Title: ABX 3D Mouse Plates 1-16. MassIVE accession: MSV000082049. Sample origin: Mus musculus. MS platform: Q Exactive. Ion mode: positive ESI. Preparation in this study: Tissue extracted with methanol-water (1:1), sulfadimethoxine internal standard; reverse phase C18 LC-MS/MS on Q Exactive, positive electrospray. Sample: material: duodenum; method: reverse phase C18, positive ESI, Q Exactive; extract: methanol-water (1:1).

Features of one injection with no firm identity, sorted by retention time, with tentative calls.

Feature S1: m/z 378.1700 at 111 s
70.0655:999[C4H8N+] 86.0965:782[C5H12N+] 72.0811:142[C4H10N+] 84.0810:133[C5H10N+] 110.0713:105[C5H8N3+] 185.0921:98[C8H13N2O3+] 120.0809:94[C8H10N+] 213.0875:84[C9H13N2O4+] 60.0448:83[C2H6NO+] 201.1239:69[C9H17N2O3+]
C15H28N3O6S+; most likely C15H27N3O6S as [M+H]+. No structure assigned. A better scan would help confirm this.
Ranked candidates for C15H27N3O6S [M+H]+: Ile-Asp-Met, CCC(C)C(N)C(=O)NC(CC(=O)O)C(=O)NC(CCSC)C(=O)O 0.06; Leu-Asp-Met, CSCCC(NC(=O)C(CC(=O)O)NC(=O)C(N)CC(C)C)C(=O)O 0.04; other 0.90

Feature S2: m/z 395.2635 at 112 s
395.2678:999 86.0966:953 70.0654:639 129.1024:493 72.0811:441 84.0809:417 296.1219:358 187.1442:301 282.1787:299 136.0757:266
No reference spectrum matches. No formula scored well. Fragments with one fitting formula: 136.0757 C8H10NO+, 86.0966 C5H12N+, 84.0809 C5H10N+, 72.0811 C4H10N+, 70.0654 C4H8N+. Commonly read as 136.0757 (tyrosine immonium), 86.0966 (leucine or isoleucine immonium), 84.0809 (lysine or pipecolate immonium), though other structures fit.

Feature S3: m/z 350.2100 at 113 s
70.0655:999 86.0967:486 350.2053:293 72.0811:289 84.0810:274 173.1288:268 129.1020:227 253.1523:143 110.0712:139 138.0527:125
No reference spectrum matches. Formula candidates: C15H32N3O4S+ (score 0.09, explains 88%). Fragments with one fitting formula: 173.1288 C8H17N2O2+, 110.0712 C5H8N3+, 86.0967 C5H12N+, 84.0810 C5H10N+, 72.0811 C4H10N+, 70.0655 C4H8N+. Commonly read as 86.0967 (leucine or isoleucine immonium), 84.0810 (lysine or pipecolate immonium), 70.0655 (proline immonium), though other structures fit.
